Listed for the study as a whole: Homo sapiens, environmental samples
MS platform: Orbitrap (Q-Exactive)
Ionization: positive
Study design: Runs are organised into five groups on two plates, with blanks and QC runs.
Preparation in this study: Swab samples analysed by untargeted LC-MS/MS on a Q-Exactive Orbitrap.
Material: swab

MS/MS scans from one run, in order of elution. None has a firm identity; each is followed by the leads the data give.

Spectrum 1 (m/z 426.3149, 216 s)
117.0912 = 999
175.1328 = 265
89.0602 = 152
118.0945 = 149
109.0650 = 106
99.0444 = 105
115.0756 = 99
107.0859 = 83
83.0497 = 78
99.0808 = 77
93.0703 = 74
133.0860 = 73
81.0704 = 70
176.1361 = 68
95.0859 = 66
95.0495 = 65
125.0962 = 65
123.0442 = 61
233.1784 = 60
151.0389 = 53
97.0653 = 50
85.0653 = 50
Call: Tentatively PPG (7), CC(O)COC(C)COC(C)COC(C)COC(C)COC(C)COC(C)CO or a related isomer (C21H44O8, [M+H]+). The selected precursor is its M+1 isotope peak. (p = 0.65)

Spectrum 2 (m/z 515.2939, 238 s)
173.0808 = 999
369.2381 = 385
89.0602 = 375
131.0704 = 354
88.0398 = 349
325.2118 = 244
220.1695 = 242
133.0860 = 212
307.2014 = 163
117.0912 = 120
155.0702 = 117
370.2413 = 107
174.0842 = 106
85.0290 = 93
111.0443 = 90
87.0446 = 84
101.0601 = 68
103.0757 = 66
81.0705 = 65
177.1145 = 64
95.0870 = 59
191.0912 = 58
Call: Precursor loses C6H10O4 to 369.2381. Fragments with one fitting formula: 155.0702 C8H11O3+, 131.0704 C6H11O3+, 117.0912 C6H13O2+, 111.0443 C6H7O2+, 103.0757 C5H11O2+, 101.0601 C5H9O2+, 89.0602 C4H9O2+, 88.0398 C3H6NO2+, 87.0446 C4H7O2+, 85.0290 C4H5O2+, 81.0705 C6H9+. Often a marker: 89.0602 (polyethylene glycol unit); isomers are possible.

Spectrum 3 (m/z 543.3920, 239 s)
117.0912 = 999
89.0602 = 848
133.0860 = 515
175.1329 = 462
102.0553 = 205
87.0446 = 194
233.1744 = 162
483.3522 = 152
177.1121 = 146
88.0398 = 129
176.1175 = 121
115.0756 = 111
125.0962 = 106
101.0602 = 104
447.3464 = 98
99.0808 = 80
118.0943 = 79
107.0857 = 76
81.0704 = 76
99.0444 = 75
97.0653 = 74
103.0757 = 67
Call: Best ion formula, uncertain: C26H56NO10+. The selected precursor is its M+1 isotope peak. (p = 0.61)

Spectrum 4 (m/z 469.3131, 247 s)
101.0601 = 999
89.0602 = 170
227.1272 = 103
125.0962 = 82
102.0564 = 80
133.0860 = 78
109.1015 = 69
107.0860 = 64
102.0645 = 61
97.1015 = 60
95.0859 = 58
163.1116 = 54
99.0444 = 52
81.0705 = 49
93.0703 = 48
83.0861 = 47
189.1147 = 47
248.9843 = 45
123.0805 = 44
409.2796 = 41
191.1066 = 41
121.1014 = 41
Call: Fragments with one fitting formula: 163.1116 C11H15O+, 125.0962 C8H13O+, 109.1015 C8H13+, 107.0860 C8H11+, 101.0601 C5H9O2+, 99.0444 C5H7O2+, 97.1015 C7H13+, 95.0859 C7H11+, 89.0602 C4H9O2+. Often a marker: 89.0602 (polyethylene glycol unit); isomers are possible. Ranked ion formulas (unconfirmed): C24H46NaO7+ (80% of fragment height).

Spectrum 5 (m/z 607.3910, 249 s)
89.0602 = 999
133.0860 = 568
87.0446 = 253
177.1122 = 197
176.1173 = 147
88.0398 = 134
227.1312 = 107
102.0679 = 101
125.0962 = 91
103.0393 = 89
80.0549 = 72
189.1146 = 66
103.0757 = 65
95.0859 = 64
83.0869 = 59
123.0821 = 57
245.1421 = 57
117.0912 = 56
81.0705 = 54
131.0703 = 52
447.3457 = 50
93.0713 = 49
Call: Fragments with one fitting formula: 131.0703 C6H11O3+, 125.0962 C8H13O+, 117.0912 C6H13O2+, 103.0757 C5H11O2+, 103.0393 C4H7O3+, 95.0859 C7H11+, 89.0602 C4H9O2+, 88.0398 C3H6NO2+, 87.0446 C4H7O2+, 81.0705 C6H9+. Often a marker: 89.0602 (polyethylene glycol unit); isomers are possible.

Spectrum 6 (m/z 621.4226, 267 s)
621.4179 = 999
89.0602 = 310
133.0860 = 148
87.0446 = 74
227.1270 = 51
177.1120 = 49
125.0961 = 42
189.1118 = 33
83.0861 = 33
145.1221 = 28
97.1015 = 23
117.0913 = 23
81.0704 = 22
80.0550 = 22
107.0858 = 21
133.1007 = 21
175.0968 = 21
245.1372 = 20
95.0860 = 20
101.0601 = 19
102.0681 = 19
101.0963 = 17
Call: Fragments with one fitting formula: 145.1221 C8H17O2+, 125.0961 C8H13O+, 117.0913 C6H13O2+, 107.0858 C8H11+, 101.0963 C6H13O+, 101.0601 C5H9O2+, 97.1015 C7H13+, 95.0860 C7H11+, 89.0602 C4H9O2+, 87.0446 C4H7O2+, 83.0861 C6H11+, 81.0704 C6H9+. Often a marker: 89.0602 (polyethylene glycol unit); isomers are possible. Ranked ion formulas (unconfirmed): C32H61O11+ (93% of fragment height).

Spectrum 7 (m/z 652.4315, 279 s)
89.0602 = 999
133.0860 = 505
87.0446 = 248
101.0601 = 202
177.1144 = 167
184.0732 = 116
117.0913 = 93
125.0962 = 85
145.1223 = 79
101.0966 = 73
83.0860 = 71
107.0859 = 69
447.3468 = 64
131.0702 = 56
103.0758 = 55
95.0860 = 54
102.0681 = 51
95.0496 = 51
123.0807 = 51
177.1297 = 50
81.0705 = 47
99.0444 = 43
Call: Fragments with one fitting formula: 145.1223 C8H17O2+, 131.0702 C6H11O3+, 125.0962 C8H13O+, 123.0807 C8H11O+, 117.0913 C6H13O2+, 107.0859 C8H11+, 103.0758 C5H11O2+, 101.0966 C6H13O+, 101.0601 C5H9O2+, 95.0860 C7H11+, 95.0496 C6H7O+, 89.0602 C4H9O2+, 87.0446 C4H7O2+, 83.0860 C6H11+. Often a marker: 89.0602 (polyethylene glycol unit); isomers are possible.

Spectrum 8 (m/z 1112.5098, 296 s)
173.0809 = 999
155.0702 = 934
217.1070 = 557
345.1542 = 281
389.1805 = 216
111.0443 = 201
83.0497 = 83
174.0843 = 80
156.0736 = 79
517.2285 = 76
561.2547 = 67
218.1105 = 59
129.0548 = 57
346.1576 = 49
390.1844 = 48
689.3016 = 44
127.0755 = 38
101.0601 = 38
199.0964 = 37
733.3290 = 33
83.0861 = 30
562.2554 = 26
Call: Fragments with one fitting formula: 155.0702 C8H11O3+, 129.0548 C6H9O3+, 111.0443 C6H7O2+, 83.0497 C5H7O+.

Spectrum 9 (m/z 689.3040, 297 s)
173.0808 = 999 (C8H13O4+)
155.0702 = 715 (C8H11O3+)
89.0602 = 375 (C4H9O2+)
345.1540 = 350 (C16H25O8+)
111.0444 = 192 (C6H7O2+)
133.0860 = 189
217.1067 = 151 (C10H17O5+)
87.0446 = 103 (C4H7O2+)
83.0497 = 97 (C5H7O+)
101.0601 = 97 (C5H9O2+)
227.1270 = 93 (C12H19O4+)
174.0843 = 84
125.0963 = 81 (C8H13O+)
83.0861 = 77 (C6H11+)
107.0859 = 73 (C8H11+)
177.1120 = 72 (C8H17O4+)
95.0859 = 70 (C7H11+)
156.0737 = 67
129.0547 = 64 (C6H9O3+)
346.1577 = 60
109.1015 = 60 (C8H13+)
189.1120 = 59 (C9H17O4+)
Call: Best ion formula, uncertain: C32H49O16+. (p = 0.68).
Chance of each structure for C16H24O8 [2M+H]+: 1,4,11,14-tetraoxacycloicosane-5,10,15,20-tetrone, O=C1CCCCC(=O)OCCOC(=O)CCCCC(=O)OCCO1 (30%); none of these (70%)

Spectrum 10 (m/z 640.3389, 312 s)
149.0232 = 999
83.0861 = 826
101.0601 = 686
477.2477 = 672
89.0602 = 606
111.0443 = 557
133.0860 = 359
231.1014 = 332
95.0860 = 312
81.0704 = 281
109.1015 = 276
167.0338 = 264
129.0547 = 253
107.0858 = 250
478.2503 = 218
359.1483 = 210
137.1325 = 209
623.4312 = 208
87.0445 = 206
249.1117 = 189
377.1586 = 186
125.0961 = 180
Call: Fragments with one fitting formula: 137.1325 C10H17+, 129.0547 C6H9O3+, 125.0961 C8H13O+, 111.0443 C6H7O2+, 109.1015 C8H13+, 107.0858 C8H11+, 101.0601 C5H9O2+, 95.0860 C7H11+, 89.0602 C4H9O2+, 87.0445 C4H7O2+, 83.0861 C6H11+, 81.0704 C6H9+. Often a marker: 89.0602 (polyethylene glycol unit); isomers are possible.

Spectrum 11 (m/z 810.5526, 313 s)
89.0602 = 999 (C4H9O2+)
133.0860 = 613
87.0446 = 361 (C4H7O2+)
177.1121 = 204 (C8H17O4+)
131.0704 = 106 (C6H11O3+)
121.0649 = 100 (C8H9O+)
85.1017 = 97 (C6H13+)
291.2314 = 81 (C19H31O2+)
247.2055 = 77 (C17H27O+)
117.0912 = 63 (C6H13O2+)
175.0966 = 63 (C8H15O4+)
147.0803 = 55 (C10H11O+)
101.0601 = 49 (C5H9O2+)
447.3467 = 47
165.0910 = 47 (C10H13O2+)
149.0962 = 46 (C10H13O+)
90.0634 = 41
221.1377 = 40 (C10H21O5+)
134.0894 = 39
102.0679 = 36
125.0963 = 36
80.0550 = 35
Call: Tentatively CCCCCCCCCc1ccc(OCCOCCOCCOCCOCCOCCOCCOCCOCCOCCOCCOCCOCCO)cc1 or a related isomer (C41H76O14, [M+NH4]+). (p = 0.52).
Chance of each structure for C41H76O14 [M+NH4]+: CCCCCCCCCc1ccc(OCCOCCOCCOCCOCCOCCOCCOCCOCCOCCOCCOCCOCCO)cc1 (23%); CCCCCCC(C)(C)c1ccc(OCCOCCOCCOCCOCCOCCOCCOCCOCCOCCOCCOCCOCCO)cc1 (5%); CCC(C)CCC(CC)c1ccc(OCCOCCOCCOCCOCCOCCOCCOCCOCCOCCOCCOCCOCCO)cc1 (5%); CCCCCC(C)(CC)c1ccc(OCCOCCOCCOCCOCCOCCOCCOCCOCCOCCOCCOCCOCCO)cc1 (3%); none of these (64%)

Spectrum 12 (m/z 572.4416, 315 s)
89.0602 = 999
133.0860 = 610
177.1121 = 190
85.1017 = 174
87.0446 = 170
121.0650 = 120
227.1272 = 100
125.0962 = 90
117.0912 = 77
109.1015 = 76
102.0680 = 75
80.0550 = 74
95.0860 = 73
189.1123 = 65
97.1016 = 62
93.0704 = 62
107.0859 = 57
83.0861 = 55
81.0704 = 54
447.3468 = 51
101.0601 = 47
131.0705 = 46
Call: Fragments with one fitting formula: 125.0962 C8H13O+, 121.0650 C8H9O+, 117.0912 C6H13O2+, 109.1015 C8H13+, 107.0859 C8H11+, 97.1016 C7H13+, 95.0860 C7H11+, 93.0704 C7H9+, 89.0602 C4H9O2+, 87.0446 C4H7O2+, 85.1017 C6H13+, 83.0861 C6H11+, 81.0704 C6H9+. Often a marker: 89.0602 (polyethylene glycol unit); isomers are possible.

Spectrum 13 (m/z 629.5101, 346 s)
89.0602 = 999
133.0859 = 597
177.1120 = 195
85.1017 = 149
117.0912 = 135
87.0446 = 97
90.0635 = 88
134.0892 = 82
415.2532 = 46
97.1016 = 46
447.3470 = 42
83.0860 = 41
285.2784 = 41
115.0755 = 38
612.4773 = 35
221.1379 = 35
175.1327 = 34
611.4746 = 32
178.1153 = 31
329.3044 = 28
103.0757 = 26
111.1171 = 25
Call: Fragments with one fitting formula: 117.0912 C6H13O2+, 89.0602 C4H9O2+, 87.0446 C4H7O2+, 85.1017 C6H13+. Often a marker: 89.0602 (polyethylene glycol unit); isomers are possible. Ranked ion formulas (unconfirmed): C35H69N2O7+ (78% of fragment height).

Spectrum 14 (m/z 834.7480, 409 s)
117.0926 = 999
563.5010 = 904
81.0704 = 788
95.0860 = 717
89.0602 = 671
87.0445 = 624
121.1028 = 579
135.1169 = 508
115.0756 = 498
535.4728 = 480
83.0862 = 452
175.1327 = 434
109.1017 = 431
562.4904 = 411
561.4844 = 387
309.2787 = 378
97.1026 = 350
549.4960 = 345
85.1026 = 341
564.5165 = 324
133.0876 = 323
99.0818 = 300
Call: Fragments with one fitting formula: 135.1169 C10H15+, 115.0756 C6H11O2+, 109.1017 C8H13+, 95.0860 C7H11+, 89.0602 C4H9O2+, 87.0445 C4H7O2+, 83.0862 C6H11+, 81.0704 C6H9+. Often a marker: 89.0602 (polyethylene glycol unit); isomers are possible.

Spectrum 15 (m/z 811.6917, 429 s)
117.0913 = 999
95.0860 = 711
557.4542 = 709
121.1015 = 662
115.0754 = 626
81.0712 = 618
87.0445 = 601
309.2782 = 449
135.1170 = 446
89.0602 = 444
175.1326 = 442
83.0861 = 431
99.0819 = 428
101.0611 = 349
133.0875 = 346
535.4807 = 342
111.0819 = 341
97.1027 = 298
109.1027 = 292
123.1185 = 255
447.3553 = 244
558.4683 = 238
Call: Fragments with one fitting formula: 135.1170 C10H15+, 121.1015 C9H13+, 117.0913 C6H13O2+, 115.0754 C6H11O2+, 95.0860 C7H11+, 89.0602 C4H9O2+, 87.0445 C4H7O2+, 83.0861 C6H11+. Often a marker: 89.0602 (polyethylene glycol unit); isomers are possible.

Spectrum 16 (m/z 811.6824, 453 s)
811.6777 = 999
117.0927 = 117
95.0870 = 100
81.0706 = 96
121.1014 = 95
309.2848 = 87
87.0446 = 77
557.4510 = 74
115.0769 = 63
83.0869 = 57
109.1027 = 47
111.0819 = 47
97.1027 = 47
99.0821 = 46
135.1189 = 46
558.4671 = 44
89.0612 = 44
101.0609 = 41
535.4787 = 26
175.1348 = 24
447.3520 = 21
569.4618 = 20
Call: Best ion formula, uncertain: C52H91O6+. This scan alone may not settle the call.

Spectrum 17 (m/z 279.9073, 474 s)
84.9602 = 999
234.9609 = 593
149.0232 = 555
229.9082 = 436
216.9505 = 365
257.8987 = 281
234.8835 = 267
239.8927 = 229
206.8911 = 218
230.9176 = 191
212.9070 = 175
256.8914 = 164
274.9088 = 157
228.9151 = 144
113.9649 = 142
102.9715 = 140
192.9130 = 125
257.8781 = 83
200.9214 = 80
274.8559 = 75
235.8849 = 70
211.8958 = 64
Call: Reads as inorganic or metal-containing ion. (p = 0.80)
